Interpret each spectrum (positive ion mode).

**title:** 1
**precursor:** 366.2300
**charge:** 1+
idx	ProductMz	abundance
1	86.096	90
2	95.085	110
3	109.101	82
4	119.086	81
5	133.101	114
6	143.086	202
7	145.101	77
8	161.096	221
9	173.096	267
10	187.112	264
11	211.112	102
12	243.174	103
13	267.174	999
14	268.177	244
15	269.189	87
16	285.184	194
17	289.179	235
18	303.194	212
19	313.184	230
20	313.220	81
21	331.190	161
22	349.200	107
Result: Ion formula probably C20H32NO5+. Another ion of the same compound would help confirm this. Confidence 0.65. Retention 2.9 min.
Peak formulas, by exact mass: 349.200: C20H29O5+ (loss of NH3) | 331.190: C20H27O4+ (loss of H2O + NH3) | 303.194: C19H27O3+ (loss of CH5NO2) | 289.179: C18H25O3+ (loss of C2H7NO2) | 285.184: C19H25O2+ (loss of CH7NO3) | 269.189: C19H25O+ (loss of CH7NO4) | 267.174: C19H23O+ (loss of CH9NO4) | 243.174: C17H23O+ | 187.112: C13H15O+ | 173.096: C12H13O+ | 161.096: C11H13O+ | 145.101: C11H13+ | 143.086: C11H11+ | 133.101: C10H13+ | 119.086: C9H11+ | 109.101: C8H13+ | 95.085: C7H11+

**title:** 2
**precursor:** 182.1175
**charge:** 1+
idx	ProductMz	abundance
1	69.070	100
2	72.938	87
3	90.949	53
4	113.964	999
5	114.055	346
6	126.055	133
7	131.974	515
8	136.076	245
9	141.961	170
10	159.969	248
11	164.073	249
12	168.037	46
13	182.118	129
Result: Ion formula probably C10H16NO2+. This scan alone may not settle the call. Much of the strong signal is not assigned to this ion. Retention 2.9 min.

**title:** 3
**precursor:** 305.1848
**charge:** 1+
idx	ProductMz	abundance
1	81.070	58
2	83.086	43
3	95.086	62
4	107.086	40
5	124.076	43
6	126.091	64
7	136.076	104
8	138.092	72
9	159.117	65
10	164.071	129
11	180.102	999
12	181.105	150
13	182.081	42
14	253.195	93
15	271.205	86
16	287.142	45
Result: Ion formula probably C17H25N2O3+. This scan alone may not settle the call. Confidence 0.76. Retention 2.9 min.
Peak formulas, by exact mass: 182.081: C9H12NO3+ | 180.102: C10H14NO2+ | 164.071: C9H10NO2+ | 159.117: C12H15+ | 138.092: C8H12NO+ | 136.076: C8H10NO+ | 126.091: C7H12NO+ | 124.076: C7H10NO+ | 107.086: C8H11+ | 95.086: C7H11+ | 83.086: C6H11+ | 81.070: C6H9+

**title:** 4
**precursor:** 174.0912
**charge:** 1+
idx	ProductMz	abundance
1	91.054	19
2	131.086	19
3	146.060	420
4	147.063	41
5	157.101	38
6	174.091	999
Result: Likely formula C11H11NO ([M+H]+, ion C11H12NO+). Confidence 0.86. Retention 2.9 min.
Peak formulas, by exact mass: 174.091: C11H12NO+ (precursor) | 146.060: C9H8NO+ (loss of C2H4) | 131.086: C10H11+ (loss of HNCO) | 91.054: C7H7+ (loss of C4H5NO)

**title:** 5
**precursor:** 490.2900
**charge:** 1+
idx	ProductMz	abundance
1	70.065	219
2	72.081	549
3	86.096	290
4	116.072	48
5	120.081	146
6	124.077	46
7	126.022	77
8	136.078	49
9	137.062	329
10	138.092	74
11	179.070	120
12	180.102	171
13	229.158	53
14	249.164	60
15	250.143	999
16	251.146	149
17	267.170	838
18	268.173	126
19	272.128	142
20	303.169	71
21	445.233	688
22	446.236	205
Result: Ion formula probably C26H40N3O6+. Confidence 0.55. Retention 2.9 min.
Peak formulas, by exact mass: 445.233: C24H33N2O6+ (loss of C2H7N) | 303.169: C17H23N2O3+ | 272.128: C16H18NO3+ | 267.170: C14H23N2O3+ | 250.143: C14H20NO3+ | 249.164: C19H21+ | 229.158: C16H21O+ | 180.102: C10H14NO2+ | 179.070: C10H11O3+ | 138.092: C8H12NO+ | 120.081: C8H10N+ | 86.096: C5H12N+ | 72.081: C4H10N+ | 70.065: C4H8N+

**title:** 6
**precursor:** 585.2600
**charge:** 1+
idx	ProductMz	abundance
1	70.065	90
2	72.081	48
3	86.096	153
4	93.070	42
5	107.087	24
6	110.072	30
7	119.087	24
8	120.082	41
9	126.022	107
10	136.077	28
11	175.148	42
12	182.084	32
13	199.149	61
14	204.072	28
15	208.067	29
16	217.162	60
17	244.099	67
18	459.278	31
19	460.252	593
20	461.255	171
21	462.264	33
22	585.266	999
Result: Low-mass fragments fit 93.070 C7H9+, 86.096 C5H12N+, 72.081 C4H10N+, 70.065 C4H8N+. Retention 3.0 min.

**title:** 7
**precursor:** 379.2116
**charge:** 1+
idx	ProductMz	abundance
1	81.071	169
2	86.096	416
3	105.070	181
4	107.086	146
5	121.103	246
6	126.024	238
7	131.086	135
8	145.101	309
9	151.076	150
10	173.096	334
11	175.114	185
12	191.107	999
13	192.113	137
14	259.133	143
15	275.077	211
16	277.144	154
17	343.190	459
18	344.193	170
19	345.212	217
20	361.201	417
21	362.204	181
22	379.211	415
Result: Losses from the precursor: H2O to 361.201, 2 H2O to 343.190. Low-mass fragments fit 145.101 C11H13+, 131.086 C10H11+, 107.086 C8H11+, 105.070 C8H9+, 86.096 C5H12N+, 81.071 C6H9+. Retention 3.0 min.

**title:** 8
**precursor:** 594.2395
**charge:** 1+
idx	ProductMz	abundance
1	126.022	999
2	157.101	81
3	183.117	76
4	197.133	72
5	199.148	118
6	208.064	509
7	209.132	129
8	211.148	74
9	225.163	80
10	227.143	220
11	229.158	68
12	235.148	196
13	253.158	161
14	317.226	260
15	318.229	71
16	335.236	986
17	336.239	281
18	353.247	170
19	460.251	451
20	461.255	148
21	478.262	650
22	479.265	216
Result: Likely formula C26H43NO10S2 ([M+H]+, ion C26H44NO10S2+). Class: Steroids and steroid derivatives. Confidence 0.75. Retention 3.0 min.
Peak formulas, by exact mass: 478.262: C22H40NO10+ | 460.251: C22H38NO9+ | 353.247: C24H33O2+ | 335.236: C24H31O+ | 317.226: C24H29+ | 253.158: C18H21O+ | 235.148: C18H19+ | 229.158: C16H21O+ | 227.143: C16H19O+ | 225.163: C17H21+ | 211.148: C16H19+ | 209.132: C16H17+ | 208.064: C7H14NO4S+ | 199.148: C15H19+ | 197.133: C15H17+ | 183.117: C14H15+ | 157.101: C12H13+ | 126.022: C2H8NO3S+

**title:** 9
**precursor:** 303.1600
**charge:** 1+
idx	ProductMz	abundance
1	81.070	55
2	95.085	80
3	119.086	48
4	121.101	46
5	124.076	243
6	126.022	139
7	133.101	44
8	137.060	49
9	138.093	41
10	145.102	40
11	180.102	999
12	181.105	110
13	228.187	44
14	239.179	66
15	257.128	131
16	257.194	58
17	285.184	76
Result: Low-mass fragments fit 95.085 C7H11+, 81.070 C6H9+. Retention 3.0 min.

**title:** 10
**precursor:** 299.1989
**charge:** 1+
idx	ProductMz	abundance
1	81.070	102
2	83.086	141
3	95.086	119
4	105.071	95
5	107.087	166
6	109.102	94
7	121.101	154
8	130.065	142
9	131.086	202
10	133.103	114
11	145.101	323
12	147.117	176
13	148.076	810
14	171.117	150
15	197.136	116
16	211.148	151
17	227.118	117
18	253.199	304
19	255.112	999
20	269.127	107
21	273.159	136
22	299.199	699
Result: Ion formula probably C20H27O2+. Much of the strong signal is not assigned to this ion. Retention 3.0 min.

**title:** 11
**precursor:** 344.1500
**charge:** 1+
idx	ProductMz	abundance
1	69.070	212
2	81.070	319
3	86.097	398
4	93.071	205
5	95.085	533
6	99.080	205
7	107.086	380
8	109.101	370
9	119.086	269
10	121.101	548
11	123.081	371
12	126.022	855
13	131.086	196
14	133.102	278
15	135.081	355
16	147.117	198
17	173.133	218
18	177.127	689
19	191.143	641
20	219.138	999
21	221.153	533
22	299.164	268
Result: Likely formula C16H25NO5S ([M+H]+, ion C16H26NO5S+). Confidence 0.82. Retention 3.1 min.
Peak formulas, by exact mass: 221.153: C14H21O2+ | 219.138: C14H19O2+ | 191.143: C13H19O+ | 177.127: C12H17O+ | 173.133: C13H17+ | 147.117: C11H15+ | 135.081: C9H11O+ | 133.102: C10H13+ | 131.086: C10H11+ | 126.022: C2H8NO3S+ | 123.081: C8H11O+ | 121.101: C9H13+ | 119.086: C9H11+ | 109.101: C8H13+ | 107.086: C8H11+ | 99.080: C6H11O+ | 95.085: C7H11+ | 93.071: C7H9+ | 86.097: C5H12N+ | 81.070: C6H9+ | 69.070: C5H9+

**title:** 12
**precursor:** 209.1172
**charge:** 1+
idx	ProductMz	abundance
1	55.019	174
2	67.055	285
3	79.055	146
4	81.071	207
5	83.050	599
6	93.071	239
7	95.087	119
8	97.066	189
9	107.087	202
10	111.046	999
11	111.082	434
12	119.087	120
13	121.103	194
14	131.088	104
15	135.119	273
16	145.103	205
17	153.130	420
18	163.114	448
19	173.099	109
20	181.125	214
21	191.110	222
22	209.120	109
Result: Ion formula C12H17O3+; adduct and structure open. Another ion of the same compound would help confirm this. Retention 3.1 min.

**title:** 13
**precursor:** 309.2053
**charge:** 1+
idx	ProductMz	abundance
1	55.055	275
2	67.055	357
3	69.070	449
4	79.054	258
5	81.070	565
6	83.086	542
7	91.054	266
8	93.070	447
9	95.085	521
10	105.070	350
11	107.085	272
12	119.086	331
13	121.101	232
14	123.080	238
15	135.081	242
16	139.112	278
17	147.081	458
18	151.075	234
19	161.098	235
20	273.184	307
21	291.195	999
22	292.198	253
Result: Losses from the precursor: H2O to 291.195, 2 H2O to 273.184. Low-mass fragments fit 121.101 C9H13+, 119.086 C9H11+, 107.085 C8H11+, 105.070 C8H9+, 95.085 C7H11+, 93.070 C7H9+, 91.054 C7H7+, 83.086 C6H11+, 81.070 C6H9+, 79.054 C6H7+, 69.070 C5H9+, 67.055 C5H7+, 55.055 C4H7+. Retention 3.1 min.

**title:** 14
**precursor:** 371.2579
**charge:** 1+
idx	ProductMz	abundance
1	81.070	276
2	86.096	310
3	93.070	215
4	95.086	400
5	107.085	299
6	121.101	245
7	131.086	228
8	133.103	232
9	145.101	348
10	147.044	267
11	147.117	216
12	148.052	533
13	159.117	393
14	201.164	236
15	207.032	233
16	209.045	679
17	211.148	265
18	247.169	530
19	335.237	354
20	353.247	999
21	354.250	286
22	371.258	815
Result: Losses from the precursor: H2O to 353.247, 2 H2O to 335.237. Low-mass fragments fit 159.117 C12H15+, 147.117 C11H15+, 145.101 C11H13+, 131.086 C10H11+, 121.101 C9H13+, 107.085 C8H11+, 95.086 C7H11+, 93.070 C7H9+, 86.096 C5H12N+, 81.070 C6H9+. Retention 3.1 min.

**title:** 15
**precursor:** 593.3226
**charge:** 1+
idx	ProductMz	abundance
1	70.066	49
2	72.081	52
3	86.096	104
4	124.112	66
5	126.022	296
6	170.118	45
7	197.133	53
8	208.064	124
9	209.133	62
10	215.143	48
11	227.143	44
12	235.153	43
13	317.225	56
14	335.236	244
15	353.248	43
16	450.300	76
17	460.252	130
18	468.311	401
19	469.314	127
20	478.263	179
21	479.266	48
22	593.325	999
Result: Low-mass fragments fit 124.112 C8H14N+, 86.096 C5H12N+, 72.081 C4H10N+, 70.066 C4H8N+. Retention 3.2 min.

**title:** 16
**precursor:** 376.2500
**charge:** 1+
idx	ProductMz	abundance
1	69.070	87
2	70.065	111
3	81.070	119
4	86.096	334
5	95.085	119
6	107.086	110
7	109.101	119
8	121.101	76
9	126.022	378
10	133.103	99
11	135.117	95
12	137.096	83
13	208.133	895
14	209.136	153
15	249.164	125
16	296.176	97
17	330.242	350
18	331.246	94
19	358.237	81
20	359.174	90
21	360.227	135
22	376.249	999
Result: Ion formula probably C22H34NO4+. This scan alone may not settle the call. Confidence 0.71. Retention 3.2 min.
Peak formulas, by exact mass: 376.249: C22H34NO4+ (precursor) | 358.237: C22H32NO3+ (loss of H2O) | 330.242: C21H32NO2+ (loss of CH2O2) | 296.176: C20H24O2+• | 249.164: C19H21+ | 208.133: C12H18NO2+ | 137.096: C9H13O+ | 135.117: C10H15+ | 121.101: C9H13+ | 109.101: C8H13+ | 107.086: C8H11+ | 95.085: C7H11+ | 86.096: C5H12N+ | 81.070: C6H9+ | 70.065: C4H8N+ | 69.070: C5H9+

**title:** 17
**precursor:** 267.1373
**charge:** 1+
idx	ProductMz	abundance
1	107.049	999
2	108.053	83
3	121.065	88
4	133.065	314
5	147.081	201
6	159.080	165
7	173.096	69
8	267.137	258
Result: Likely formula C18H18O2 ([M+H]+, ion C18H19O2+). Confidence 0.78. Retention 3.3 min.
Candidates for C18H18O2 [M+H]+, with the chance of each: 4b,5,6,10b,11,12-hexahydrochrysene-2,8-diol, Oc1ccc2c(c1)CCC1c3ccc(O)cc3CCC21, p=0.08 | Oc1ccc2c(c1)CCC1(C2)Cc2ccc(O)cc2C1, p=0.05 | Oc1ccc2c(c1)CC1(CC2)Cc2ccc(O)cc2C1, p=0.04 | other, p=0.83
Peak formulas, by exact mass: 267.137: C18H19O2+ (precursor) | 173.096: C12H13O+ (loss of C6H6O) | 159.080: C11H11O+ | 147.081: C10H11O+ | 133.065: C9H9O+ | 121.065: C8H9O+ | 107.049: C7H7O+

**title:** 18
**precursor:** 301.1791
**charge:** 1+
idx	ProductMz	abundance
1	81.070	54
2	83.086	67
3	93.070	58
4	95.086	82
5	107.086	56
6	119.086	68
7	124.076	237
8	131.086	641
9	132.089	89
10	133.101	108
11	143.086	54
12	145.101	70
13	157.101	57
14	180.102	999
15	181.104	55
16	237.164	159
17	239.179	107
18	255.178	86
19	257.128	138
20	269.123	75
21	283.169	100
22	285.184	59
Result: Ion formula C19H25O3+; adduct and structure open. Retention 3.3 min.

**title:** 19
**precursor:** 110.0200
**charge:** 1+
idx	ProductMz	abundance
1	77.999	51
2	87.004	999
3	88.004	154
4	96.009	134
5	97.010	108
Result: Likely magnesium adduct ion: MgC2H4N3O+. This scan alone may not settle the call. Confidence 0.89. Retention 3.3 min.

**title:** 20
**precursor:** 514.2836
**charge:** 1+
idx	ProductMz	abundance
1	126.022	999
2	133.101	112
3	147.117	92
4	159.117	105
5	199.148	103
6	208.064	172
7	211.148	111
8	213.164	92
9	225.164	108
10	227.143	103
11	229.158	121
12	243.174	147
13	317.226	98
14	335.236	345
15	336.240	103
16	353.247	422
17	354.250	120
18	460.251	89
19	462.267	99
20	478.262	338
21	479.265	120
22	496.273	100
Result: Tentatively 7-oxo-taurodeoxycholate, CC(CCC(=O)NCCS(=O)(=O)O)C1CCC2C3C(=O)CC4CC(O)CCC4(C)C3CC(O)C12C (C26H43NO7S, [M+H]+). Class: Steroids and steroid derivatives. Confidence 0.51. Retention 3.3 min.
Candidates for C26H43NO7S [M+H]+, with the chance of each: 7-oxo-taurodeoxycholate, CC(CCC(=O)NCCS(=O)(=O)O)C1CCC2C3C(=O)CC4CC(O)CCC4(C)C3CC(O)C12C, p=0.51 | other, p=0.49
Peak formulas, by exact mass: 496.273: C26H42NO6S+ (loss of H2O) | 478.262: C26H40NO5S+ (loss of 2 H2O) | 460.251: C26H38NO4S+ (loss of 3 H2O) | 353.247: C24H33O2+ | 335.236: C24H31O+ | 317.226: C24H29+ | 243.174: C17H23O+ | 229.158: C16H21O+ | 227.143: C16H19O+ | 225.164: C17H21+ | 213.164: C16H21+ | 211.148: C16H19+ | 208.064: C7H14NO4S+ | 199.148: C15H19+ | 159.117: C12H15+ | 147.117: C11H15+ | 133.101: C10H13+ | 126.022: C2H8NO3S+

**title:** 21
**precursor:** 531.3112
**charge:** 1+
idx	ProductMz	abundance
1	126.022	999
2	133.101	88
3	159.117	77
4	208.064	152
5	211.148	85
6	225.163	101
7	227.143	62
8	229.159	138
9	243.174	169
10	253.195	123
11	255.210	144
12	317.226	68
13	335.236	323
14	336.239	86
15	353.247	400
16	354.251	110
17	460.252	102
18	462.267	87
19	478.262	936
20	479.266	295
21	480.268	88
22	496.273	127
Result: Ion formula probably C26H47N2O7S+. Class: Steroids and steroid derivatives. Confidence 0.67. Retention 3.3 min.
Candidates for C26H43NO7S [M+NH4]+, with the chance of each: CC(CCC(=O)NCCS(=O)(=O)O)C1CCC2C3C(=O)C(O)C4CC(O)CCC4(C)C3CCC12C (in silico), p=0.14 | other, p=0.86
Peak formulas, by exact mass: 496.273: C26H42NO6S+ (loss of H2O + NH3) | 478.262: C26H40NO5S+ (loss of 2 H2O + NH3) | 460.252: C26H38NO4S+ (loss of H9NO3) | 255.210: C19H27+ | 253.195: C19H25+ | 243.174: C17H23O+ | 229.159: C16H21O+ | 227.143: C16H19O+ | 225.163: C17H21+ | 211.148: C16H19+ | 208.064: C7H14NO4S+ | 159.117: C12H15+ | 133.101: C10H13+ | 126.022: C2H8NO3S+

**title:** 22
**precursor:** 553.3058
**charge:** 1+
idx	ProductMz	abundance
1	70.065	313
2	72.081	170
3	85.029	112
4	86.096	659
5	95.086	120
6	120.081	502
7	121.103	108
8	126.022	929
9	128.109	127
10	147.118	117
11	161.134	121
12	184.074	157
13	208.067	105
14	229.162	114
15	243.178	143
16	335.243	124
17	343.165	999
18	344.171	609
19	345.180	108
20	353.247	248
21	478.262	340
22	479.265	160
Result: Low-mass fragments fit 120.081 C8H10N+, 95.086 C7H11+, 86.096 C5H12N+, 85.029 C4H5O2+, 72.081 C4H10N+, 70.065 C4H8N+. Retention 3.4 min.

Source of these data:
Organism or sample type: Mus musculus
Mass spectrometer: Q Exactive
Time: age 13.5 weeks
Genotype: Ldlr knockout
Health: obstructive sleep apnea model
Medium: high-fat diet
Method: RPLC positive mode Q Exactive
Treatment: intermittent hypoxia and hypercapnia
Material: feces
Study: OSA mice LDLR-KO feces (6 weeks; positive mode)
